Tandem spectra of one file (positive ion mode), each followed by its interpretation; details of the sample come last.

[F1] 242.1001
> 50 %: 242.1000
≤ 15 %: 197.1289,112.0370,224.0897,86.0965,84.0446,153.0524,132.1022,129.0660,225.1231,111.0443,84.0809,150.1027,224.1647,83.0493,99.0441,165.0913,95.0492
The ion is C9H17NNaO5+. Estimated probability 1.00. RT 0.6 min.
Fragment ions: 83.0493: C5H7O+ | 84.0446: C4H6NO+ | 84.0809: C5H10N+ | 86.0965: C5H12N+ | 95.0492: C6H7O+ | 99.0441: C5H7O2+ | 111.0443: C6H7O2+ | 112.0370: C3H7NNaO2+ | 132.1022: C6H14NO2+ | 153.0524: C6H10NaO3+ | 224.0897: C9H15NNaO4+ | 242.1000: C9H17NNaO5+ (precursor)

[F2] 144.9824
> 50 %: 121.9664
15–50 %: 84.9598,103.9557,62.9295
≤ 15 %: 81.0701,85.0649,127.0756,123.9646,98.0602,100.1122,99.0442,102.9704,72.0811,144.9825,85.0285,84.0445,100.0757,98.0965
Reads as inorganic or metal-containing ion. A better scan would help confirm this. Estimated probability 0.78. RT 0.6 min.

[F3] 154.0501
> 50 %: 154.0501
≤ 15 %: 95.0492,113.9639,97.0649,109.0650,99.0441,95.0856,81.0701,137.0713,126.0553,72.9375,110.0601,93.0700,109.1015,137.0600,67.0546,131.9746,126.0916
Best ion formula, uncertain: C7H8NO3+. RT 0.6 min.

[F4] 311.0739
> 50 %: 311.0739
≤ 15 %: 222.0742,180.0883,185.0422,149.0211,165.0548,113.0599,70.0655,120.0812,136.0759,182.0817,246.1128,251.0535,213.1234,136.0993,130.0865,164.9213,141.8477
Neutral losses: C2H4O2 to 251.0535, C6H10O5 to 149.0211. Small ions: 136.0759 C8H10NO+, 130.0865 C6H12NO2+, 120.0812 C8H10N+, 113.0599 C6H9O2+, 70.0655 C4H8N+. Often a marker: 136.0759 (tyrosine immonium), 120.0812 (phenylalanine immonium), 70.0655 (proline immonium); isomers are possible. RT 0.6 min.

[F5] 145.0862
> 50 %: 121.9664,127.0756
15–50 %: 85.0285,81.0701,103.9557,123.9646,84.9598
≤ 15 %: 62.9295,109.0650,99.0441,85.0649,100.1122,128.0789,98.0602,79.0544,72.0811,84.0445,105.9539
Ion C7H13O3+, likely [M+H]+ of C7H12O3; structure open. Some main peaks are unassigned, so the spectrum may be mixed. RT 0.7 min.

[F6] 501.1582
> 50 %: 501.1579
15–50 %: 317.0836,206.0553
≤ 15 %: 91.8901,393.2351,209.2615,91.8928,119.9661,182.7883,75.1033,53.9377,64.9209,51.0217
Ion C20H30NaO13+, likely [M+Na]+ of C20H30O13; structure open. RT 0.7 min.

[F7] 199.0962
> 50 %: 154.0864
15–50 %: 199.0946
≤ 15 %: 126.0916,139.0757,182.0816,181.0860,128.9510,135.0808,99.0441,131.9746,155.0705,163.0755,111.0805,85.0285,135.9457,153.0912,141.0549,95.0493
The ion is C10H15O4+. Some main peaks are unassigned, so the spectrum may be mixed. RT 0.7 min.

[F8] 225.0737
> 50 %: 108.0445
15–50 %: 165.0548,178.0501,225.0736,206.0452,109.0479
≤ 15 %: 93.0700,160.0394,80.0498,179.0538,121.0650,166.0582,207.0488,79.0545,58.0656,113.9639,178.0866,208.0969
Best ion formula, uncertain: C9H14NaO5+. This ion alone may not settle the call. Some main peaks are unassigned, so the spectrum may be mixed. RT 0.7 min.

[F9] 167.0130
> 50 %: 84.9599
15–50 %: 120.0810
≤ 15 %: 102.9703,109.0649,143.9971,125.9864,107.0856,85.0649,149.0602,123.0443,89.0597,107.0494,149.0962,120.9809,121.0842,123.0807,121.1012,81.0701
Reads as calcium adduct ion (CaC5H7N2O2+). Estimated probability 0.54. RT 0.7 min.

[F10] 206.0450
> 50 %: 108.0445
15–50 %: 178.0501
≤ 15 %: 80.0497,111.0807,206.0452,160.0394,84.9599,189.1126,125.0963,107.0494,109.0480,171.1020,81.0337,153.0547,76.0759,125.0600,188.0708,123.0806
Best ion formula, uncertain: C10H8NO4+. Estimated probability 0.68. RT 0.7 min.
Fragment ions: 81.0337: C5H5O+ | 107.0494: C7H7O+ | 108.0445: C6H6NO+ | 160.0394: C9H6NO2+ | 178.0501: C9H8NO3+ | 206.0452: C10H8NO4+ (precursor)
Ranked candidates for C10H7NO4 [M+H]+: N#CCC12C=CC(O1)C1C(=O)OC(=O)C12, p=0.05 | 7-amino-1,6-benzodioxocine-2,5-dione, Nc1cccc2c1OC(=O)C=CC(=O)O2, p=0.05 | something else, p=0.90

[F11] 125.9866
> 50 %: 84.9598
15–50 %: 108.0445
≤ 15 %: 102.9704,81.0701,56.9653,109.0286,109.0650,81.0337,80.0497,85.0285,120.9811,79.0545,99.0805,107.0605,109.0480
Reads as calcium adduct ion (CaC3H4NO2+). Estimated probability 0.65. RT 0.7 min.

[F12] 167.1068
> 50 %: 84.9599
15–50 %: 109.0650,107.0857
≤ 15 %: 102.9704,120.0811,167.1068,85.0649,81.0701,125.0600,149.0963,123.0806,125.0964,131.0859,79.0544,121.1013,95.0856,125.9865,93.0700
Neutral losses: C2H4O2 to 107.0857. Small ions: 149.0963 C10H13O+, 125.0964 C8H13O+, 125.0600 C7H9O2+, 123.0806 C8H11O+, 121.1013 C9H13+, 120.0811 C8H10N+, 109.0650 C7H9O+, 107.0857 C8H11+, 95.0856 C7H11+, 85.0649 C5H9O+, 81.0701 C6H9+, 79.0544 C6H7+. RT 0.8 min.

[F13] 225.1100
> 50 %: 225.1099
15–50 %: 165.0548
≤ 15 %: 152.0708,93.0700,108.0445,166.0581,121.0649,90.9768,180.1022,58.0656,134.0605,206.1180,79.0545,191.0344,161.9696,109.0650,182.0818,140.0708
The ion is C10H18NaO4+. A better scan would help confirm this. RT 0.8 min.

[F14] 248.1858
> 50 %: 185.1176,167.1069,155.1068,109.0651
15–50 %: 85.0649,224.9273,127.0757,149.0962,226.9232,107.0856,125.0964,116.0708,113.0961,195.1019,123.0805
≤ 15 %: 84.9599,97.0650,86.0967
Ion C12H26NO4+, likely [M+NH4]+ of C12H22O4; structure open. Estimated probability 0.89. RT 0.8 min.
Fragment ions: 85.0649: C5H9O+ | 97.0650: C6H9O+ | 107.0856: C8H11+ | 109.0651: C7H9O+ | 113.0961: C7H13O+ | 123.0805: C8H11O+ | 125.0964: C8H13O+ | 127.0757: C7H11O2+ | 149.0962: C10H13O+ | 155.1068: C9H15O2+ | 167.1069: C10H15O2+ | 185.1176: C10H17O3+

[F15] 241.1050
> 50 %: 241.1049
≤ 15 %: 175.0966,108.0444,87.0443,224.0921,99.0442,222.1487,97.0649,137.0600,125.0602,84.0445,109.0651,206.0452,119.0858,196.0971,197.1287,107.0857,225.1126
Small ions: 108.0444 C6H6NO+, 99.0442 C5H7O2+, 97.0649 C6H9O+, 87.0443 C4H7O2+, 84.0445 C4H6NO+. Often a marker: 84.0445 (glutamate or glutamine fragment); isomers are possible. RT 0.8 min.

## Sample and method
Source: Homo sapiens
MS platform: Q Exactive
Study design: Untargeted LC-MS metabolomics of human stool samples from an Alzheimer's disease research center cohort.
This injection: material: stool
Project: U19 Stanford ADRC Samples
Keywords: metabolomics, stool samples
